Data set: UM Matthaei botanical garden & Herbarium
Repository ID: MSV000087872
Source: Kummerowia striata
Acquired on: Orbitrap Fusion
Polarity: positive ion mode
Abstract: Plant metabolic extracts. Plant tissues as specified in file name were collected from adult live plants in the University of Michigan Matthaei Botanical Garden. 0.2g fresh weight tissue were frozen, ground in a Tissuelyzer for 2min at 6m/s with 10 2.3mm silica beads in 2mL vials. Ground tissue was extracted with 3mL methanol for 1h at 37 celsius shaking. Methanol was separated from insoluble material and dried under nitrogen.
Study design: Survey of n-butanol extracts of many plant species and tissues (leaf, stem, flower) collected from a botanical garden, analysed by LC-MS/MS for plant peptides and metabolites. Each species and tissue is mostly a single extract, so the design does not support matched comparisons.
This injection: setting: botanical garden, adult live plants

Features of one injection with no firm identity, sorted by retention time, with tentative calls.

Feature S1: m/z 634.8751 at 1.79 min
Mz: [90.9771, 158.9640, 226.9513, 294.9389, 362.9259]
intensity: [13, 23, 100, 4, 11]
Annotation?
Reads as inorganic or metal-containing ion.

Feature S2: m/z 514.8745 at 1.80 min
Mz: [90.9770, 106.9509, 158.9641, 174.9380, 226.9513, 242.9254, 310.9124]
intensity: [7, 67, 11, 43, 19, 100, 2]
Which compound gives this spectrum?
Reads as inorganic or metal-containing ion.

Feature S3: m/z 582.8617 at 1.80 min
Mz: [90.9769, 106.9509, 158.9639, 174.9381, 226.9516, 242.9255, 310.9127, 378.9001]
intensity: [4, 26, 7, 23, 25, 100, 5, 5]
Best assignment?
Reads as inorganic or metal-containing ion.

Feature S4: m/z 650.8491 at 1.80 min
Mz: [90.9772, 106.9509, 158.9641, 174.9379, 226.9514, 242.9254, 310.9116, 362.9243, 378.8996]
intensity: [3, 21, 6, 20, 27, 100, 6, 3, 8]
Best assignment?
Reads as inorganic or metal-containing ion.

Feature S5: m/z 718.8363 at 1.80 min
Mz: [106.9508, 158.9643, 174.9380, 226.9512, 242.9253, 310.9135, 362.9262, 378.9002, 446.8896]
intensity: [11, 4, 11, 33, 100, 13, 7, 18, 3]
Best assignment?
Reads as salt cluster ion (C10H10O20Na10K+).

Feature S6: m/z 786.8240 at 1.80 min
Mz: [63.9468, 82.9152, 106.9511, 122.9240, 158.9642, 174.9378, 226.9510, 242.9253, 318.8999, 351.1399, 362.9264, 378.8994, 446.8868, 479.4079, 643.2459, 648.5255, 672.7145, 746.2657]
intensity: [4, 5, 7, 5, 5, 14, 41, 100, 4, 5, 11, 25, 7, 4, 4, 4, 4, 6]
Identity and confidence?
Reads as salt cluster ion (C11H7O18F6Na9K+).

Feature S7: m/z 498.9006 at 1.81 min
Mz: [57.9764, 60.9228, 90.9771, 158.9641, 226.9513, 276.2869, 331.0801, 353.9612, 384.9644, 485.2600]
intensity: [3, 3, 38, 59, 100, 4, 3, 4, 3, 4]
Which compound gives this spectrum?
Reads as salt cluster ion (C7H3O10F6Na6+).

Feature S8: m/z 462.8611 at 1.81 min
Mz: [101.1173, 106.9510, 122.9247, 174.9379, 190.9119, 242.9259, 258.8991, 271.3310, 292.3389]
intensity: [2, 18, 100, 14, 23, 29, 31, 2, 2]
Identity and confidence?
Reads as inorganic or metal-containing ion.

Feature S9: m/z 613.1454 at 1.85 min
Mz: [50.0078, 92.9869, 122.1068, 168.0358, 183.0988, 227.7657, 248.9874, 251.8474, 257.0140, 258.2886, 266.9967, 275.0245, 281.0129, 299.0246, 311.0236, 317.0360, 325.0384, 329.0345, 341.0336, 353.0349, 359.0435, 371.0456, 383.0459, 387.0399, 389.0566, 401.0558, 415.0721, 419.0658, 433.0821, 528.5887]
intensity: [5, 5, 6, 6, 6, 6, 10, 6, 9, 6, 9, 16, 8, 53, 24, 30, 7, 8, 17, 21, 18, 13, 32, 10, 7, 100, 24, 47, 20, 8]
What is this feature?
Losses from the precursor: C6H12O6 to 433.0821. Ranked ion formulas (unconfirmed): C24H29N4O13S+, score 0.18.

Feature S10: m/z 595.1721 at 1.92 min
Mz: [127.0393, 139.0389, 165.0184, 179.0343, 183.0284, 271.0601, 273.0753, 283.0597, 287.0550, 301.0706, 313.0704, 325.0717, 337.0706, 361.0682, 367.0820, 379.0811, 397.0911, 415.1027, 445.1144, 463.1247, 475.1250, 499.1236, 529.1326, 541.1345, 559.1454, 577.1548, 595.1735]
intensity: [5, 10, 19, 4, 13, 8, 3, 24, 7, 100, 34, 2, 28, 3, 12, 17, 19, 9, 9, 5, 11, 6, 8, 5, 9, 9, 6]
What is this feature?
No annotation.

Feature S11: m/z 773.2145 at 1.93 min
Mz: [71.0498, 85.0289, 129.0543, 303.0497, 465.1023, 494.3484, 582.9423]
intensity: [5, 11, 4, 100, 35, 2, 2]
annotation: ["C4H7O+", "C4H5O2+", null, "C15H11O7+", "C21H21O12+", null, null]
What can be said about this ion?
C33H41O21+; most likely C33H40O21 as [M+H]+. No structure assigned. Likely class: Flavonoids.
Ranked candidates for C33H40O21 [M+H]+: CC1OC(OC2C(Oc3c(-c4ccc(O)c(O)c4)oc4cc(OC5OC(CO)C(O)C(O)C5O)cc(O)c4c3=O)OC(CO)C(O)C2O)C(O)C(O)C1O (0.08); CC1OC(OCC2OC(Oc3c(-c4ccc(O)cc4)oc4cc(O)c(OC5OC(CO)C(O)C(O)C5O)c(O)c4c3=O)C(O)C(O)C2O)C(O)C(O)C1O (0.04); CC1OC(OCC2OC(Oc3cc(O)c4c(=O)c(OC5OC(CO)C(O)C(O)C5O)c(-c5ccc(O)c(O)c5)oc4c3)C(O)C(O)C2O)C(O)C(O)C1O (0.03); other (0.85)

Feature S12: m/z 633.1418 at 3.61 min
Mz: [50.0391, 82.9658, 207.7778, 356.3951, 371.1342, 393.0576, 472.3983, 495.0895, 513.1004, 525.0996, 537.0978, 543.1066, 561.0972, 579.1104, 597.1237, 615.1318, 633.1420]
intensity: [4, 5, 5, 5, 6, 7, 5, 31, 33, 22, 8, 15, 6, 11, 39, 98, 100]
annotation: [null, null, null, null, "C17H23O9+", "C19H14NaO8+", null, "C23H20NaO11+ (C4H10O5 lost)", "C23H22NaO12+ (C4H8O4 lost)", "C24H22NaO12+ (C3H8O4 lost)", null, null, null, null, null, "C27H28NaO15+ (H2O lost)", "C27H30NaO16+ (precursor)"]
Best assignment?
Likely Luteolin 6-C-glucoside 8-C-arabinoside, O=c1cc(-c2ccc(O)c(O)c2)oc2c(C3OC(CO)C(O)C(O)C3O)c(O)c(C3OC(CO)C(O)C(O)C3O)c(O)c12 or a close isomer (C27H30O16, [M+Na]+).
Ranked candidates for C27H30O16 [M+Na]+: Luteolin 6-C-glucoside 8-C-arabinoside, O=c1cc(-c2ccc(O)c(O)c2)oc2c(C3OC(CO)C(O)C(O)C3O)c(O)c(C3OC(CO)C(O)C(O)C3O)c(O)c12 (0.29); other (0.71)

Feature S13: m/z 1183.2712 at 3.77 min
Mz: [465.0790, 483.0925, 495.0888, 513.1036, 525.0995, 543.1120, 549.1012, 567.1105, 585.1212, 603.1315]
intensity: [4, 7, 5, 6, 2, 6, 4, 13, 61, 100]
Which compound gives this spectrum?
Tentative composition C52H56NaO30+. A better scan would help confirm this. Much of the strong signal is not assigned to this ion.

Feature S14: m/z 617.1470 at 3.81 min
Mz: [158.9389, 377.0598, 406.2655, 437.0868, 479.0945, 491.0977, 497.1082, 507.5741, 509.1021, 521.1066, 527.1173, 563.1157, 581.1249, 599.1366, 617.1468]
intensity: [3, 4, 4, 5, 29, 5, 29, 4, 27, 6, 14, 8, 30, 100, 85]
annotation: [null, null, null, "C21H18NaO9+ (C6H12O6 lost)", "C23H20NaO10+ (C4H10O5 lost)", null, null, null, null, null, null, null, null, "C27H28NaO14+ (H2O lost)", "C27H30NaO15+ (precursor)"]
What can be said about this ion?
Likely Vicenin 2, O=c1cc(-c2ccc(O)cc2)oc2c(C3OC(CO)C(O)C(O)C3O)c(O)c(C3OC(CO)C(O)C(O)C3O)c(O)c12 (C27H30O15, [M+Na]+). Likely class: Flavonoids.
Ranked candidates for C27H30O15 [M+Na]+: Vicenin 2, O=c1cc(-c2ccc(O)cc2)oc2c(C3OC(CO)C(O)C(O)C3O)c(O)c(C3OC(CO)C(O)C(O)C3O)c(O)c12 (0.83); O=c1c(-c2ccc(O)cc2)coc2c(C3OC(CO)C(O)C(O)C3O)c(O)c(C3OC(CO)C(O)C(O)C3O)c(O)c12 (0.04); other (0.13)

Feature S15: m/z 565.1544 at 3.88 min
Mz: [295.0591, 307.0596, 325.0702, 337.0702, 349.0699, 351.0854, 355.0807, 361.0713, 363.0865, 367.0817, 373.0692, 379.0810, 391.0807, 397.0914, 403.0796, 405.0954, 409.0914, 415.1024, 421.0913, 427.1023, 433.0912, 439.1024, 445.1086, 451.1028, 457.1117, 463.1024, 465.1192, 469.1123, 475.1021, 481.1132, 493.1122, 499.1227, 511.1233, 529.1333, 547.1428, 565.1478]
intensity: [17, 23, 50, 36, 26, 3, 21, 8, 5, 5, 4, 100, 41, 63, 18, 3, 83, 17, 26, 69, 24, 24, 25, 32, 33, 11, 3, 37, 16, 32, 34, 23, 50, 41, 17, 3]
annotation: ["C17H11O5+", "C18H11O5+", "C18H13O6+", "C19H13O6+", null, null, "C19H15O7+", null, null, "C20H15O7+ (C6H14O7 lost)", null, null, null, "C21H17O8+ (C5H12O6 lost)", "C23H15O7+ (C3H14O7 lost)", null, null, "C21H19O9+ (C5H10O5 lost)", "C23H17O8+ (C3H12O6 lost)", "C22H19O9+ (C4H10O5 lost)", "C24H17O8+ (C2H12O6 lost)", "C23H19O9+ (C3H10O5 lost)", null, "C24H19O9+ (C2H10O5 lost)", "C23H21O10+ (C3H8O4 lost)", "C25H19O9+ (CH10O5 lost)", null, "C24H21O10+ (C2H8O4 lost)", "C26H19O9+ (H10O5 lost)", "C25H21O10+ (CH8O4 lost)", "C26H21O10+ (H8O4 lost)", "C25H23O11+ (CH6O3 lost)", "C26H23O11+ (3 H2O lost)", "C26H25O12+ (2 H2O lost)", "C26H27O13+ (H2O lost)", null]
What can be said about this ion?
Composition C26H29O14+; not identified further. Likely class: Flavonoids.
